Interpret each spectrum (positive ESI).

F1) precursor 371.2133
235.057 (100), 179.091 (60, C6H12N4NaO+), 197.101 (54, C6H14N4NaO2+), 219.083 (19), 180.075 (12, C6H11N3NaO2+), 138.053 (12), 137.069 (8, C5H10N2NaO+), 159.051 (5, C4H7N4O3+)
Result: The ion is C12H28N8NaO4+. Likely class: Carboxylic acids and derivatives. Confidence 1.00. Elutes at 0.8 min.

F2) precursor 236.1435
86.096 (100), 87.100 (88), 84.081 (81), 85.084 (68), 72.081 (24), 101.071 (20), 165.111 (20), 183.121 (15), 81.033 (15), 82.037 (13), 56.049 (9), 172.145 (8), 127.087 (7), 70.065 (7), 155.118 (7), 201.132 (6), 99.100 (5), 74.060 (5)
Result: Fragments with one fitting formula: 101.071 C4H9N2O+, 86.096 C5H12N+, 84.081 C5H10N+, 74.060 C3H8NO+, 72.081 C4H10N+, 70.065 C4H8N+, 56.049 C3H6N+. Commonly read as 86.096 (leucine or isoleucine immonium), 84.081 (lysine or pipecolate immonium), though other structures fit. Elutes at 0.7 min.

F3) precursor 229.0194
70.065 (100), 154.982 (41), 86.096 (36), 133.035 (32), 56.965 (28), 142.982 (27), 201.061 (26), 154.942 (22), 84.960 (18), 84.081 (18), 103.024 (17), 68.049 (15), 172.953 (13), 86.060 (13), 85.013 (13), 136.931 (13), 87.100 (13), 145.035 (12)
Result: Unknown. Elutes at 0.7 min.

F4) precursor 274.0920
128.071 (100, C6H10NO2+), 82.065 (98, C5H8N+), 145.097 (48), 84.044 (43, C4H6NO+), 70.065 (39, C4H8N+), 100.076 (34, C5H10NO+), 56.050 (11, C3H6N+), 238.119 (10), 71.068 (10), 211.108 (9), 110.060 (9, C6H8NO+), 84.081 (8, C5H10N+), 60.056 (7), 127.087 (7), 175.119 (7), 72.081 (7, C4H10N+), 102.055 (6, C4H8NO2+), 193.097 (6)
Result: Best ion formula, uncertain: C11H16NO7+. Confidence 0.57. Elutes at 0.8 min.

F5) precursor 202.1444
86.096 (100, C5H12N+), 156.175 (94), 70.065 (41, C4H8N+), 69.070 (34, C5H9+), 86.060 (33, C4H8NO+), 81.033 (33, C5H5O+), 142.123 (32, C8H16NO+ (C2H4O2 lost)), 72.044 (23, C3H6NO+), 105.070 (23, C8H9+ (C2H11NO3 lost)), 116.071 (22, C5H10NO2+ (C5H10O lost)), 130.123 (21, C7H16NO+ (C3H4O2 lost)), 58.065 (19, C3H8N+), 202.144 (19, precursor), 56.049 (18, C3H6N+), 55.054 (18, C4H7+), 82.065 (17, C5H8N+), 60.044 (17, C2H6NO+), 83.049 (17, C5H7O+)
Result: Best ion formula, uncertain: C10H20NO3+. Confidence 0.78. Elutes at 0.6 min.

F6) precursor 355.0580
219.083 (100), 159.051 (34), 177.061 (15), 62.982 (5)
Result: Tentative formulas, best first: C12H16N2NaO7S+ 0.42. Elutes at 0.8 min.

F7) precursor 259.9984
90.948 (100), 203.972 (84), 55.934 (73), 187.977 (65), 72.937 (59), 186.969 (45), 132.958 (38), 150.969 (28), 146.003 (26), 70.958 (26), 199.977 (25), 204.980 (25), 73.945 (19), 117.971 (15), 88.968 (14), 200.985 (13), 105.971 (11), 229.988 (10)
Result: Likely inorganic or metal-containing ion. Confidence 0.80. Elutes at 0.6 min.

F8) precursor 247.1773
72.081 (100, C4H10N+), 70.065 (25, C4H8N+), 86.060 (20, C4H8NO+), 68.049 (20, C4H6N+), 113.071 (16, C5H9N2O+), 89.107 (13, C4H13N2+), 114.055 (7, C5H8NO2+), 99.092 (5, C5H11N2+), 71.068 (5), 131.082 (5, C5H11N2O2+), 84.081 (4, C5H10N+)
Result: C10H23N4O3+; most likely C10H22N4O3 as [M+H]+. No structure assigned. Confidence 0.86. Elutes at 0.7 min.

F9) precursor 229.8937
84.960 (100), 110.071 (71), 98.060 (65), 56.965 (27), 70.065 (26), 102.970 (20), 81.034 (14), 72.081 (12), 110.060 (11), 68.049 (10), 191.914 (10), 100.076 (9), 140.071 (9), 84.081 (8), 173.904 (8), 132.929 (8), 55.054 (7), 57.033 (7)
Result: No confident match or formula. Elutes at 0.7 min.

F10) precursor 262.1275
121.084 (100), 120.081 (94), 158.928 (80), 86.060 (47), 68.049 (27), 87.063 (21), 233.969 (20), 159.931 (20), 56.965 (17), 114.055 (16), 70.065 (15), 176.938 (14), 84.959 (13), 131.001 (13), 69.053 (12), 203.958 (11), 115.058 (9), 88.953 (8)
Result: Fragments with one fitting formula: 120.081 C8H10N+, 114.055 C5H8NO2+, 86.060 C4H8NO+, 70.065 C4H8N+, 68.049 C4H6N+. Commonly read as 120.081 (phenylalanine immonium), 70.065 (proline immonium), though other structures fit. Elutes at 0.7 min.

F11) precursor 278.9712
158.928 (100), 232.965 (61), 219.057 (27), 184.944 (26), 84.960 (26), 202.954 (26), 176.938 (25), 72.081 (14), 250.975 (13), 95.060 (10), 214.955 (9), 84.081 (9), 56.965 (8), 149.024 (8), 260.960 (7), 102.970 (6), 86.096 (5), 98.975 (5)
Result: Likely inorganic or metal-containing ion. Confidence 0.80. Elutes at 0.7 min.

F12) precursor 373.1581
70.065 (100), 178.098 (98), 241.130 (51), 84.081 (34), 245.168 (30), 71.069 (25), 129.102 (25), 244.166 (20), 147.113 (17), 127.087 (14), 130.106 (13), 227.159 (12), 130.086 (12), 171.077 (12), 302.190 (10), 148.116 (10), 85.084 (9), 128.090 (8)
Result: Fragments with one fitting formula: 171.077 C7H11N2O3+, 147.113 C6H15N2O2+, 130.086 C6H12NO2+, 129.102 C6H13N2O+, 127.087 C6H11N2O+, 84.081 C5H10N+, 70.065 C4H8N+. Commonly read as 84.081 (lysine or pipecolate immonium), 70.065 (proline immonium), though other structures fit. Elutes at 0.8 min.

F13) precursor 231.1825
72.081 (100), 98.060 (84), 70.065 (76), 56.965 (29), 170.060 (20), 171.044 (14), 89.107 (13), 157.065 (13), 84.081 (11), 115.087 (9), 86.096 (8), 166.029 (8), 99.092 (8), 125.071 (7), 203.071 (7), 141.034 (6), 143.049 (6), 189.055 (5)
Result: Tentative formulas, best first: C10H23N4O2+ 0.36. Fragments with one fitting formula: 115.087 C5H11N2O+, 99.092 C5H11N2+, 98.060 C5H8NO+, 89.107 C4H13N2+, 86.096 C5H12N+, 84.081 C5H10N+, 72.081 C4H10N+, 70.065 C4H8N+. Commonly read as 70.065 (proline immonium), though other structures fit. Elutes at 0.7 min.

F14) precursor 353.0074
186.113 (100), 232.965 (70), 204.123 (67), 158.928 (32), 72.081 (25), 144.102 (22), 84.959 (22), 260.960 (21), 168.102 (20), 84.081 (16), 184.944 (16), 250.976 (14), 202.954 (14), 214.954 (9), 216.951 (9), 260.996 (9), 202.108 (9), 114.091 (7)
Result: Likely inorganic or metal-containing ion. Confidence 0.80. Elutes at 0.7 min.

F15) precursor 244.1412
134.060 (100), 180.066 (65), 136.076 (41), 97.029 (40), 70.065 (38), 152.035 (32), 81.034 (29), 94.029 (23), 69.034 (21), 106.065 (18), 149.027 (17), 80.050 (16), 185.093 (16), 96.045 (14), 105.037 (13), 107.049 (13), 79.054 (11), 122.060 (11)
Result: Fragments with one fitting formula: 136.076 C8H10NO+, 122.060 C7H8NO+, 107.049 C7H7O+, 106.065 C7H8N+, 96.045 C5H6NO+, 94.029 C5H4NO+, 81.034 C5H5O+, 80.050 C5H6N+, 79.054 C6H7+, 70.065 C4H8N+, 69.034 C4H5O+. Commonly read as 136.076 (tyrosine immonium), 70.065 (proline immonium), though other structures fit. Elutes at 0.8 min.

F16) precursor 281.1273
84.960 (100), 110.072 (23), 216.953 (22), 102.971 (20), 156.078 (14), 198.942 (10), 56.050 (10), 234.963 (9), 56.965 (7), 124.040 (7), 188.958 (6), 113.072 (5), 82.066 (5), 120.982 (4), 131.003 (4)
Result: Fragments with one fitting formula: 113.072 C5H9N2O+, 82.066 C5H8N+, 56.050 C3H6N+. Elutes at 0.7 min.

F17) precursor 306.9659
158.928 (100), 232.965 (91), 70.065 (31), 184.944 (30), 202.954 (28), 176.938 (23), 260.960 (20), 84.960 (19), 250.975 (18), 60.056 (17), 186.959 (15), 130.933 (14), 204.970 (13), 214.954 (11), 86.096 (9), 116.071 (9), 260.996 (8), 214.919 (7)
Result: Likely inorganic or metal-containing ion. Confidence 0.65. Elutes at 0.7 min.

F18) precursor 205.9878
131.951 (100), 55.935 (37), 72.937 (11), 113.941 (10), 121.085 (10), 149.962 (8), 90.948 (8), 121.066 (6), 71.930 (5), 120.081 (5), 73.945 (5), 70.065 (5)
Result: Likely inorganic or metal-containing ion. Confidence 0.80. Elutes at 0.6 min.

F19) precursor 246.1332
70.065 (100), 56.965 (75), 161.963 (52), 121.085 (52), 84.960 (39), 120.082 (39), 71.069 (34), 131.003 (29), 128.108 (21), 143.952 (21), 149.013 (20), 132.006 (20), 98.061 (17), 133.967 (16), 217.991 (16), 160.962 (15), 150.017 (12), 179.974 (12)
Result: Fragments with one fitting formula: 98.061 C5H8NO+, 70.065 C4H8N+. Commonly read as 70.065 (proline immonium), though other structures fit. Elutes at 0.7 min.

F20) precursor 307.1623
70.065 (100, C4H8N+), 114.055 (44, C5H8NO2+), 86.060 (42, C4H8NO+), 116.071 (26, C5H10NO2+), 96.044 (24, C5H6NO+), 253.119 (24), 175.080 (23), 84.044 (23, C4H6NO+), 174.077 (20, C7H12NO4+), 158.081 (18, C7H12NO3+), 115.087 (18, C5H11N2O+), 97.028 (17, C5H5O2+), 69.033 (17, C4H5O+), 60.056 (13), 143.082 (13, C6H11N2O2+), 150.092 (13, C9H12NO+), 73.028 (12, C3H5O2+), 175.120 (12, C6H15N4O2+)
Result: Best ion formula, uncertain: C11H23N4O6+. This scan alone may not settle the call. Confidence 0.76. Elutes at 0.8 min.

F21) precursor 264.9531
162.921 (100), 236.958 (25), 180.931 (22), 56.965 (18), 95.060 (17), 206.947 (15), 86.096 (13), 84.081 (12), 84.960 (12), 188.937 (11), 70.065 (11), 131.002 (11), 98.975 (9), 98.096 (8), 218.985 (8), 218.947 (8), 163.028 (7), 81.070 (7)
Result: Precursor loses CO to 236.958. Elutes at 0.7 min.

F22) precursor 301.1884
70.065 (100, C4H8N+), 127.087 (49, C6H11N2O+), 84.081 (23, C5H10N+), 129.102 (12, C6H13N2O+), 130.086 (11, C6H12NO2+), 147.113 (9, C6H15N2O2+), 155.082 (7, C7H11N2O2+), 301.189 (5, precursor), 244.166 (4, C11H22N3O3+ (C2H3NO lost))
Result: Tentatively glycylprolyllysine, NCCCCC(NC(=O)C1CCCN1C(=O)CN)C(=O)O or a related isomer (C13H24N4O4, [M+H]+). Confidence 0.53. Elutes at 0.7 min.
Ranked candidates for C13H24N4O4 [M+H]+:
  glycylprolyllysine, NCCCCC(NC(=O)C1CCCN1C(=O)CN)C(=O)O (53%)
  none of these (47%)

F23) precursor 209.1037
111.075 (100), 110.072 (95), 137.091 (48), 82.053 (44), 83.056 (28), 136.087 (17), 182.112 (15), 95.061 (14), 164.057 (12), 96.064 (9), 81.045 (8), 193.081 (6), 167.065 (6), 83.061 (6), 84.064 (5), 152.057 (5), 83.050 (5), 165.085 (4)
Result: Best ion formula, uncertain: C9H13N4O2+. Much of the strong signal is not assigned to this ion. Elutes at 0.8 min.

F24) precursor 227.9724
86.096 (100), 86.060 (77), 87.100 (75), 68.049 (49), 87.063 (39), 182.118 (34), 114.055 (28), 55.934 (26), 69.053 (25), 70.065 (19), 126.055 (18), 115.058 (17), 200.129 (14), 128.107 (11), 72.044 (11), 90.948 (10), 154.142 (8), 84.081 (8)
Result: Likely inorganic or metal-containing ion. This scan alone may not settle the call. Confidence 0.78. Elutes at 0.6 min.

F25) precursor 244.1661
70.065 (100, C4H8N+), 84.081 (27, C5H10N+), 130.087 (10, C6H12NO2+), 129.103 (8, C6H13N2O+), 147.114 (8)
Result: Tentatively Lysylproline, NCCCCC(N)C(=O)N1CCCC1C(=O)O or a related isomer (C11H21N3O3, [M+H]+). Likely class: Carboxylic acids and derivatives. Confidence 0.50. Elutes at 0.8 min.
Ranked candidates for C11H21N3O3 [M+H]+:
  Lysylproline, NCCCCC(N)C(=O)N1CCCC1C(=O)O (8%)
  prolyllysine, NCCCCC(NC(=O)C1CCCN1)C(=O)O (8%)
  none of these (84%)

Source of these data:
Organism: Burkholderia
Mass spectrometer: Orbitrap ID-X
Study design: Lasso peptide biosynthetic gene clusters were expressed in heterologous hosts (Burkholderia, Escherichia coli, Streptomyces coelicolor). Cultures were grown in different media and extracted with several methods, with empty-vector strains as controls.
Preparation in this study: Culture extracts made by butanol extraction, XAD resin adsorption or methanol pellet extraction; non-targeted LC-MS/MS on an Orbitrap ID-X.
Medium: 2S4G
Method: Orbitrap ID-X LC-MS/MS
Extract: butanol
Study: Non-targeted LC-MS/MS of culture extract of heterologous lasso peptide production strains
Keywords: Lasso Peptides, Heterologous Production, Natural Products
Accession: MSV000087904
